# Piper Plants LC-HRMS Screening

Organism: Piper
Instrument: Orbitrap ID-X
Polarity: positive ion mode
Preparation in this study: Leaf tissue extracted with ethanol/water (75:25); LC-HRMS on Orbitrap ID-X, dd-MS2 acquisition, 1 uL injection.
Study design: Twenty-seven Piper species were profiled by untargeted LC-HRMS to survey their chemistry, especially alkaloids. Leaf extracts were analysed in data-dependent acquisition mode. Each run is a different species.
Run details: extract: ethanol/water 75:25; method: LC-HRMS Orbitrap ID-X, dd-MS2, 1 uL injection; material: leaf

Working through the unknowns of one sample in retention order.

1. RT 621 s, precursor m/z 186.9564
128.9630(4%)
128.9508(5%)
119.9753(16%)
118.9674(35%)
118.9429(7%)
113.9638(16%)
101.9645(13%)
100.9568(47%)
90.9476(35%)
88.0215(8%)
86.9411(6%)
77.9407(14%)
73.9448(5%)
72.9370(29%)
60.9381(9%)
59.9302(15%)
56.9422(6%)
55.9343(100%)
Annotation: Reads as inorganic or metal-containing ion. (p = 0.80)

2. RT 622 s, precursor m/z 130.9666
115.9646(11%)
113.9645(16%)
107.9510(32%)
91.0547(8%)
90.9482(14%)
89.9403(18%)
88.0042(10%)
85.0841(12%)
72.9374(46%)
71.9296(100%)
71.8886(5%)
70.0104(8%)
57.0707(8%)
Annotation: Reads as inorganic or metal-containing ion. (p = 0.80)

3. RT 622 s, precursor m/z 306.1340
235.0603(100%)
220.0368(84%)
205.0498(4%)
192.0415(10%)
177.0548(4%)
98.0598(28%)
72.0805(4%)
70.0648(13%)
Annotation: [M+H]+ of C16H19NO5; a weak lead is COc1c(C=CC(=O)N2CCCC2)cc2c(c1OC)OCO2 or something close to it. (p = 0.51).
Candidates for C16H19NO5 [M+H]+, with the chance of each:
0.29 COc1c(C=CC(=O)N2CCCC2)cc2c(c1OC)OCO2
0.29 COc1cc(C=CC(=O)N2CCCC2)c(OC)c2c1OCO2
0.42 none of these
Peak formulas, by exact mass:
70.0648: C4H8N+
72.0805: C4H10N+
98.0598: C5H8NO+
192.0415: C10H8O4+•
220.0368: C11H8O5+•
235.0603: C12H11O5+ loss of C4H9N

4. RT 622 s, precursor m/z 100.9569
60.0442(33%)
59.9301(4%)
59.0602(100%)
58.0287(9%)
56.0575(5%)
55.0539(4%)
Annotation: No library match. Formula: undetermined.

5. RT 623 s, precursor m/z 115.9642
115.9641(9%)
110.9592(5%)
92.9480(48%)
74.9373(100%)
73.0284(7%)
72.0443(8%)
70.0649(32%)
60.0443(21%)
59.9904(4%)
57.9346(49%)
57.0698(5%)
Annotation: Reads as nickel adduct ion (NiC2H4NO+). (p = 0.86)

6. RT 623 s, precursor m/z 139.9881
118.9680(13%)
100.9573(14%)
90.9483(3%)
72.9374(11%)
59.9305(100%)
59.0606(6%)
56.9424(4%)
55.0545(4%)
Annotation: Reads as inorganic or metal-containing ion. (p = 0.80)

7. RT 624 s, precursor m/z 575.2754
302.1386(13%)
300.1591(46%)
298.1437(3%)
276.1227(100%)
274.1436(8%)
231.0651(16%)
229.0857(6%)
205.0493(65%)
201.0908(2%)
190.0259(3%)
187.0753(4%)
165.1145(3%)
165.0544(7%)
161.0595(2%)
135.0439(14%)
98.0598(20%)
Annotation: Ion formula probably C33H39N2O7+. (p = 0.51).
Peak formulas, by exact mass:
98.0598: C5H8NO+
135.0439: C8H7O2+
165.0544: C9H9O3+
187.0753: C12H11O2+
205.0493: C11H9O4+
229.0857: C14H13O3+
231.0651: C13H11O4+
274.1436: C16H20NO3+
276.1227: C15H18NO4+
300.1591: C18H22NO3+
302.1386: C17H20NO4+

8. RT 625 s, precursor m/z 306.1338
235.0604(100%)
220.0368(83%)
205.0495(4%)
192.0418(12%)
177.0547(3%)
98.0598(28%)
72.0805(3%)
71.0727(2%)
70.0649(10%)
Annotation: [M+H]+ of C16H19NO5; a weak lead is COc1c(C=CC(=O)N2CCCC2)cc2c(c1OC)OCO2 or something close to it. (p = 0.51).
Candidates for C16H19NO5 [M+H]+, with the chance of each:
0.29 COc1c(C=CC(=O)N2CCCC2)cc2c(c1OC)OCO2
0.29 COc1cc(C=CC(=O)N2CCCC2)c(OC)c2c1OCO2
0.42 none of these
Peak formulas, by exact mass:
70.0649: C4H8N+
98.0598: C5H8NO+
192.0418: C10H8O4+•
220.0368: C11H8O5+•
235.0604: C12H11O5+ loss of C4H9N

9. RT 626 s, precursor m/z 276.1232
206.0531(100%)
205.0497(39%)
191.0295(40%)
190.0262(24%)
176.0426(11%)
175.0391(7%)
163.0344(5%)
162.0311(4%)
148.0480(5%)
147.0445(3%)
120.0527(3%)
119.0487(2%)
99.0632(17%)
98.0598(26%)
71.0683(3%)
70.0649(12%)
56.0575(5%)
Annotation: Ion formula C15H18NO4+; adduct and structure open. Some main peaks are unassigned, so the spectrum may be mixed.

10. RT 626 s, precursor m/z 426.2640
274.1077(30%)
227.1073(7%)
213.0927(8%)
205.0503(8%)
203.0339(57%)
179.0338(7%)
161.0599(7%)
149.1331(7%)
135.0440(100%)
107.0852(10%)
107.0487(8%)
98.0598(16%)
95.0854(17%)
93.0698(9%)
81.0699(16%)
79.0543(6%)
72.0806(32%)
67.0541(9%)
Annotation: Ion formula probably C26H36NO4+. (p = 0.79).
Peak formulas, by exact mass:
67.0541: C5H7+
72.0806: C4H10N+
79.0543: C6H7+
81.0699: C6H9+
93.0698: C7H9+
95.0854: C7H11+
98.0598: C5H8NO+
107.0487: C7H7O+
107.0852: C8H11+
135.0440: C8H7O2+
149.1331: C11H17+
161.0599: C10H9O2+
179.0338: C9H7O4+
203.0339: C11H7O4+
205.0503: C11H9O4+
227.1073: C15H15O2+
274.1077: C15H16NO4+

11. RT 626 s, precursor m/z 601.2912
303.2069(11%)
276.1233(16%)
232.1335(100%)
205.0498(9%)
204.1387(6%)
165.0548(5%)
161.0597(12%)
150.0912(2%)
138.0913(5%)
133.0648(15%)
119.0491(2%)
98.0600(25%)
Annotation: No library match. Ranked ion formulas (unconfirmed): C35H41N2O7+ 0.18. Low-mass fragments fit 98.0600 C5H8NO+.

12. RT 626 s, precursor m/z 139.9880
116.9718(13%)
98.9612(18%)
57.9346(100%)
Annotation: Reads as inorganic or metal-containing ion. (p = 0.80)

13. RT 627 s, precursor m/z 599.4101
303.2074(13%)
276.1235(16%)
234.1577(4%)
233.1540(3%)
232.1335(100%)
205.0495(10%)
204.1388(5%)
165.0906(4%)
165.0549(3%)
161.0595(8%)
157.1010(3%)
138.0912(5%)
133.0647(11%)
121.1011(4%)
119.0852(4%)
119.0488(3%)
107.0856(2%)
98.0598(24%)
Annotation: Ion formula probably C40H55O4+. A better scan would help confirm this. Some main peaks are unassigned, so the spectrum may be mixed.

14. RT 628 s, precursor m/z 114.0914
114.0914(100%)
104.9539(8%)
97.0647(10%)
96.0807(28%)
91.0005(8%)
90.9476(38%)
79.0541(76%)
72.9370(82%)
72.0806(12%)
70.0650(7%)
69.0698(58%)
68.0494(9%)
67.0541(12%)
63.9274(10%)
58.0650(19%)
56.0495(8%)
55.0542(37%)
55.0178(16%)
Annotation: Likely formula C6H11NO ([M+H]+, ion C6H12NO+). (p = 0.79).
Candidates, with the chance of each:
0.12 Caprolactam, OC1=NCCCCC1 as [M+H]+
0.04 Aminocaproic acid, NCCCCCC(=O)O as [M+H-H2O]+
0.04 Leucine, CC(C)CC(N)C(=O)O as [M+H-H2O]+
0.03 3-iminohexan-2-one, CCCC(=N)C(C)=O as [M+H]+
0.77 none of these
Peak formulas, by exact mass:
55.0178: C3H3O+ loss of C3H9N
55.0542: C4H7+ loss of C2H5NO
56.0495: C3H6N+ loss of C3H6O
58.0650: C3H8N+ loss of C3H4O
67.0541: C5H7+ loss of CH5NO
68.0494: C4H6N+ loss of C2H6O
69.0698: C5H9+ loss of CH3NO
70.0650: C4H8N+ loss of C2H4O
72.0806: C4H10N+ loss of C2H2O
79.0541: C6H7+ loss of H2O + NH3
96.0807: C6H10N+ loss of H2O
97.0647: C6H9O+ loss of NH3
114.0914: C6H12NO+ (precursor)

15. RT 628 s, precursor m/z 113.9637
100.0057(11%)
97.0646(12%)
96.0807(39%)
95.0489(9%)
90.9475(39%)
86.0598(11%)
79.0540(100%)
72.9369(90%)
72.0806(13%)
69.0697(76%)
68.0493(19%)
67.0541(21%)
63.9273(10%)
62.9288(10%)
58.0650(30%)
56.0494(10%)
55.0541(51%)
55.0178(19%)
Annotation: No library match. Formula: undetermined.

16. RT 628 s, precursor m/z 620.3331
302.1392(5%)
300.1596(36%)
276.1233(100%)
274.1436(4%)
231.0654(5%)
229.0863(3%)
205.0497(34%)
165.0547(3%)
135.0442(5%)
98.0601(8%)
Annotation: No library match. Ranked ion formulas (unconfirmed): C35H46N3O7+ 0.23. Low-mass fragments fit 98.0601 C5H8NO+.

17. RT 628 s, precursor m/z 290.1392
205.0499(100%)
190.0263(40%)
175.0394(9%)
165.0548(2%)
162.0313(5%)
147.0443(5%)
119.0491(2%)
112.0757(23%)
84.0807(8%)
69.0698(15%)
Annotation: [M+H]+ of C16H19NO4; a weak lead is COc1cc2c(cc1C=CC(=O)N1CCCCC1)OCO2 or something close to it. (p = 0.52).
Candidates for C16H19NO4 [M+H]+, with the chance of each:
0.40 COc1cc2c(cc1C=CC(=O)N1CCCCC1)OCO2
0.04 COc1cc(C=CC(=O)N2CCCCC2)cc2c1OCO2
0.56 none of these
Peak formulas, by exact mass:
69.0698: C5H9+
84.0807: C5H10N+
112.0757: C6H10NO+
147.0443: C9H7O2+
175.0394: C10H7O3+
190.0263: C10H6O4+•
205.0499: C11H9O4+ loss of C5H11N

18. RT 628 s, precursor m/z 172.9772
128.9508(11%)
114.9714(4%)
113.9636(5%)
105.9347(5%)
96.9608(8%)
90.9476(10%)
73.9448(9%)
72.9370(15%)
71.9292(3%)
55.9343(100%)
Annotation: Reads as inorganic or metal-containing ion. (p = 0.80)

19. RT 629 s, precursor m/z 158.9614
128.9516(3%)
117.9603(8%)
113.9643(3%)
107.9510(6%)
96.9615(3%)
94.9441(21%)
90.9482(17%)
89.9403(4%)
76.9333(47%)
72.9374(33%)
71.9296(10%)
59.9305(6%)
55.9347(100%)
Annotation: Reads as inorganic or metal-containing ion. (p = 0.80)

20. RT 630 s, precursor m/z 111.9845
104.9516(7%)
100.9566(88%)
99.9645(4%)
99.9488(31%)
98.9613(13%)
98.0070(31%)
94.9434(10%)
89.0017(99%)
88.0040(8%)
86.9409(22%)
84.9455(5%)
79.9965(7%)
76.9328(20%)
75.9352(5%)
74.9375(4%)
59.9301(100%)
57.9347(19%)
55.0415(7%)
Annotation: Reads as inorganic or metal-containing ion. (p = 0.80)

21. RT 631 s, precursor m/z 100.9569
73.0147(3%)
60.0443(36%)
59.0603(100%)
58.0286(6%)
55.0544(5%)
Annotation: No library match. Formula: undetermined.

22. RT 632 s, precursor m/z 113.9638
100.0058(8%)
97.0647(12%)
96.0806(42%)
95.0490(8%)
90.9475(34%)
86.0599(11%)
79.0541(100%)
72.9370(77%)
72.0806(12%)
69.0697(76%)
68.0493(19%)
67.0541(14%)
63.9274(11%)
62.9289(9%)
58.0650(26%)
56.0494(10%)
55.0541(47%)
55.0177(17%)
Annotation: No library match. Formula: undetermined.

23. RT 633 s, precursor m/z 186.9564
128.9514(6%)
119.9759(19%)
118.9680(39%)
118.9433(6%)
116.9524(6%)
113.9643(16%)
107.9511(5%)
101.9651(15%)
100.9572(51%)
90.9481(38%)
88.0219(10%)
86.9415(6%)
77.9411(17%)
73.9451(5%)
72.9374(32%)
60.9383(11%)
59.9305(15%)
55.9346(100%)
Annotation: Reads as inorganic or metal-containing ion. (p = 0.80)

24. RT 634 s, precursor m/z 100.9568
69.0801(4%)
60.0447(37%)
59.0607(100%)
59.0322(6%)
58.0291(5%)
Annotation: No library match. Formula: undetermined.

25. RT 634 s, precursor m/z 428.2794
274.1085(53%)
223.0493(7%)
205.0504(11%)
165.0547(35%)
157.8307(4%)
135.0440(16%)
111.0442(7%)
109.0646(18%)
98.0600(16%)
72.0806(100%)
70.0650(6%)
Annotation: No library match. Formula: undetermined. Low-mass fragments fit 111.0442 C6H7O2+, 109.0646 C7H9O+, 98.0600 C5H8NO+, 72.0806 C4H10N+, 70.0650 C4H8N+.
